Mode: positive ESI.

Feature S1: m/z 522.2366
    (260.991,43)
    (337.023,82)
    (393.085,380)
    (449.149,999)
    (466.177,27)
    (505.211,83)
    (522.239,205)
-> Tentative formulas, best first: C23H40NO10S+ 0.42. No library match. tR 51 s.

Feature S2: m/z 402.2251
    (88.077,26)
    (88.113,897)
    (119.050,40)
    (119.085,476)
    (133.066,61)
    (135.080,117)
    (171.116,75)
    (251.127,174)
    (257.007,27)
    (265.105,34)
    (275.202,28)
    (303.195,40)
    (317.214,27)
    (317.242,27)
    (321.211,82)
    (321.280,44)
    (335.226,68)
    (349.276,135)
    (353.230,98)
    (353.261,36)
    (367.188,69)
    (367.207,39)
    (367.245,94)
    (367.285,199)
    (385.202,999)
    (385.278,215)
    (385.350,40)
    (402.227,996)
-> Small ions: 119.085 C9H11+, 88.113 C5H14N+. Tentative formulas, best first: C23H32NO5+ 0.22. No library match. tR 42 s.

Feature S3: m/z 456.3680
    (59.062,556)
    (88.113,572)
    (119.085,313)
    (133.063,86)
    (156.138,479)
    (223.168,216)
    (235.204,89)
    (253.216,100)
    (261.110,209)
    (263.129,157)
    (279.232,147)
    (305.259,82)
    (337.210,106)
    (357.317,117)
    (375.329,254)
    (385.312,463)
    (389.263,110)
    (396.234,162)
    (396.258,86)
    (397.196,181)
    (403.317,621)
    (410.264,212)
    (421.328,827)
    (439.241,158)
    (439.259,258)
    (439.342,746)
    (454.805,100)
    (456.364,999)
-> Best ion formula, uncertain: C26H50NO5+. tR 62 s.

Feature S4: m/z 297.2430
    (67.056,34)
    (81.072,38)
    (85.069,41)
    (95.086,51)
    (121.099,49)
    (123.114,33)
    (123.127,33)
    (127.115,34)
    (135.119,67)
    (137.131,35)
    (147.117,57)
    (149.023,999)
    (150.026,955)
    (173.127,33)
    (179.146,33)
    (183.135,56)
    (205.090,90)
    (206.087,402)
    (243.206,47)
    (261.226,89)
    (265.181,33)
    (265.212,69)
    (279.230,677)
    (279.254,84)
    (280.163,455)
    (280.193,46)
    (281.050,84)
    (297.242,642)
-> Small ions: 95.086 C7H11+. No formula scored well. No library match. tR 53 s.

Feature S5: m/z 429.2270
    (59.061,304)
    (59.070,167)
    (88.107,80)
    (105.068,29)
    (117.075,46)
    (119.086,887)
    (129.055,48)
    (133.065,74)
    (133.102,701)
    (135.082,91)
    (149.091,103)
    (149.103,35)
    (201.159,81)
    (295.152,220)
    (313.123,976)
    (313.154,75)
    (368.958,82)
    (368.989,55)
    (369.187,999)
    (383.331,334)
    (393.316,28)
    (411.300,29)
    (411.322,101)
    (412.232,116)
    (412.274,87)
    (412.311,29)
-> Small ions: 149.091 C5H13N2O3+, 133.102 C10H13+, 59.061 C2H7N2+. No formula scored well. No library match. tR 53 s.

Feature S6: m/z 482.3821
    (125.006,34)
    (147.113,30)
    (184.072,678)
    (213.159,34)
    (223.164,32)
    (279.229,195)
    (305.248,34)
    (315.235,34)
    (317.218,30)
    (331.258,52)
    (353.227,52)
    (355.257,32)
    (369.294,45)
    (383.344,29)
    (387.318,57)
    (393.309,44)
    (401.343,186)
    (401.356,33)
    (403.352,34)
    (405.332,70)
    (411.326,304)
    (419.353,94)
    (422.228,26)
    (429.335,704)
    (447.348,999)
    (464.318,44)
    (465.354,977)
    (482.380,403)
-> Losses from the precursor: NH3 to 465.354. Tentative formulas, best first: C28H52NO5+ 0.70. Top candidate: [M+NH4]+ of C28H48O5. If C28H52NO5+: fragment formulas: 465.354 C28H49O5+, 447.348 C28H47O4+, 429.335 C28H45O3+, 419.353 C27H47O3+, 411.326 C28H43O2+, 401.343 C27H45O2+. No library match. tR 65 s.

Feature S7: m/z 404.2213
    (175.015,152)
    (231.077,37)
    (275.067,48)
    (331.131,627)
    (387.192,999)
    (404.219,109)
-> Reads as metal adduct ion. Confidence 0.57. tR 44 s.

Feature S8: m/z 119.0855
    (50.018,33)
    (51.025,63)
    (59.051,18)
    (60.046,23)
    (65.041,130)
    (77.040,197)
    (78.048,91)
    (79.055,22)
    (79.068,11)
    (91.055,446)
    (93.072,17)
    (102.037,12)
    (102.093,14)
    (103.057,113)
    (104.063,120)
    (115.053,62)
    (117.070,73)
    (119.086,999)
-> Best ion formula, uncertain: C9H11+. Possibly formed in the source. tR 37 s.

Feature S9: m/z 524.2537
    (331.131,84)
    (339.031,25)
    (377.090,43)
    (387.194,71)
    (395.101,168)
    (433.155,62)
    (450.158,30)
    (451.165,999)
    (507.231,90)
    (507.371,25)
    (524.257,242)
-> No formula scored well. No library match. tR 55 s.

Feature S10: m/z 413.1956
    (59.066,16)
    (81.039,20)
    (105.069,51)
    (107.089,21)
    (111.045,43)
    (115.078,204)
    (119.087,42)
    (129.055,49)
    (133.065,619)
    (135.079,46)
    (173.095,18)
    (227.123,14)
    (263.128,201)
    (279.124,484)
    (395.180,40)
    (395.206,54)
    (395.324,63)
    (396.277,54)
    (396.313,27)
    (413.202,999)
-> Small ions: 129.055 C6H9O3+, 111.045 C6H7O2+. No formula scored well. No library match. tR 51 s.

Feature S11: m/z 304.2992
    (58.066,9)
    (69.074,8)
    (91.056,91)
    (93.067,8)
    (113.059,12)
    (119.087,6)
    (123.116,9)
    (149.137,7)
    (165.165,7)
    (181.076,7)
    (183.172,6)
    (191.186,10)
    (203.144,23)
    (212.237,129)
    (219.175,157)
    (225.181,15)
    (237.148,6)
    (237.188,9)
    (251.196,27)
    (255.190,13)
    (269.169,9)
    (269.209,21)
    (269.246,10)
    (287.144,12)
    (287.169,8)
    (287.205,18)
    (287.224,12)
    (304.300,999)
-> The ion is C21H38N+. tR 51 s.

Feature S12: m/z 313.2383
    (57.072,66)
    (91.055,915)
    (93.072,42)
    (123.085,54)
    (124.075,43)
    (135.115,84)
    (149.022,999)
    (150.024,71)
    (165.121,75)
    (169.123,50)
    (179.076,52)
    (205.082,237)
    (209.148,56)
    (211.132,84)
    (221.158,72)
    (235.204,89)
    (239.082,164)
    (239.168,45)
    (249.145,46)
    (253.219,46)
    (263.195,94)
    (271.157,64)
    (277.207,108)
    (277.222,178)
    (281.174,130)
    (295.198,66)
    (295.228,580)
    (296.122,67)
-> Losses from the precursor: H2O to 295.228. Small ions: 169.123 C10H17O2+, 91.055 C7H7+. Possible markers: 91.055 (benzyl or tropylium). No formula scored well. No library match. tR 35 s.

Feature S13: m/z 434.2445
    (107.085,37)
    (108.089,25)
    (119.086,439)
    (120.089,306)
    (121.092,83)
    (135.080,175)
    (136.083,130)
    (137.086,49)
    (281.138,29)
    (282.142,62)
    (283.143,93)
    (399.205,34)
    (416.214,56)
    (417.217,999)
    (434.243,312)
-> Losses from the precursor: NH3 to 417.217. Small ions: 119.086 C9H11+. No formula scored well. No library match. tR 38 s.

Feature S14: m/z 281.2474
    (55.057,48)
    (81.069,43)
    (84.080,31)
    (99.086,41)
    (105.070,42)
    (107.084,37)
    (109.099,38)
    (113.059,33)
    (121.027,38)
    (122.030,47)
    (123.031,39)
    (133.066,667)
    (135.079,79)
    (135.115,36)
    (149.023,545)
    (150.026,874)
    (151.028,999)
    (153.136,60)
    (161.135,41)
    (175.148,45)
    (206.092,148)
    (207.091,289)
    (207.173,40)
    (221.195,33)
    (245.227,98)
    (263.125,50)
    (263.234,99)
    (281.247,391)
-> Best ion formula, uncertain: C18H33O2+. This ion alone may not settle the call. Some main peaks are unassigned, so the spectrum may be mixed. tR 58 s.

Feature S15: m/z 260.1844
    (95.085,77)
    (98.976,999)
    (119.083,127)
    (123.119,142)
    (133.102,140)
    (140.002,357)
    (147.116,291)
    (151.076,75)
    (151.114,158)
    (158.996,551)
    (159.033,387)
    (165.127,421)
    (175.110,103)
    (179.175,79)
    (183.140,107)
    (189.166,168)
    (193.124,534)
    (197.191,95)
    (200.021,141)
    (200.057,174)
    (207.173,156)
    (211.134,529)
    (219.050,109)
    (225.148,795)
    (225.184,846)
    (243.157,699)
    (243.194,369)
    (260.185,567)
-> Best ion formula, uncertain: C13H26NO4+. Some main peaks are unassigned, so the spectrum may be mixed. tR 33 s.

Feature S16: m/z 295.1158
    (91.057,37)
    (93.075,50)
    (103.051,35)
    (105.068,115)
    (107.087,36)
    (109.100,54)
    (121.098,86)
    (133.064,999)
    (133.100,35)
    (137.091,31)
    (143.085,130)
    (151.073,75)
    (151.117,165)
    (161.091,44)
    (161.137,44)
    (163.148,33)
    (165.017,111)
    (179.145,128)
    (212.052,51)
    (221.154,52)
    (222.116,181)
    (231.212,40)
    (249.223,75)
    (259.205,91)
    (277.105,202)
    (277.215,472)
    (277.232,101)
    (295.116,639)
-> Best ion formula, uncertain: C15H19O6+. This scan alone may not settle the call. Confidence 0.77. tR 43 s.
Fragment ions: 295.116: C15H19O6+ (precursor); 277.105: C15H17O5+; 165.017: C8H5O4+; 143.085: C11H11+; 133.064: C9H9O+; 109.100: C8H13+

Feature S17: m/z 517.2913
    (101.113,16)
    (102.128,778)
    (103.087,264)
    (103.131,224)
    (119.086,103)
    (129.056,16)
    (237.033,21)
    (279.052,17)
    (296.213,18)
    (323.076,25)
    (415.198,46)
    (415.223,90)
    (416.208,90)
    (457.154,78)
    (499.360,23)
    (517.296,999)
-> Small ions: 119.086 C9H11+, 103.087 C4H11N2O+, 102.128 C6H16N+. Tentative formulas, best first: C28H41N2O7+ 0.09. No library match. tR 44 s.

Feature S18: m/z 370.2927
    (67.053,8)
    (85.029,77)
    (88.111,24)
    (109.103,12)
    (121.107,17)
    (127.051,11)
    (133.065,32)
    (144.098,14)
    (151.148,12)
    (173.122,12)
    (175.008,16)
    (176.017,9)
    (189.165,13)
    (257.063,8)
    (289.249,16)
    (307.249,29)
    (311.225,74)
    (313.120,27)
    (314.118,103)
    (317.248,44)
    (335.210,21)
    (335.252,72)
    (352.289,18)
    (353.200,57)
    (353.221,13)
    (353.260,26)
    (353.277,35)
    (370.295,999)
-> Best ion formula, uncertain: C21H40NO4+. The call may need more than this one scan. tR 43 s.

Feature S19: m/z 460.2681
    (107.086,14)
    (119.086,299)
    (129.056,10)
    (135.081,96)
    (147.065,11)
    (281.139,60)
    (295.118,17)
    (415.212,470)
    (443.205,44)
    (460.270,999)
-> Best ion formula, uncertain: C26H38NO6+. Confidence 0.59. tR 36 s.
Fragment ions: 460.270: C26H38NO6+ (precursor); 415.212: C24H31O6+; 281.139: C15H21O5+; 135.081: C9H11O+; 119.086: C9H11+

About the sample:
Run type: pooled QC
Method: positive mode QTOF
Data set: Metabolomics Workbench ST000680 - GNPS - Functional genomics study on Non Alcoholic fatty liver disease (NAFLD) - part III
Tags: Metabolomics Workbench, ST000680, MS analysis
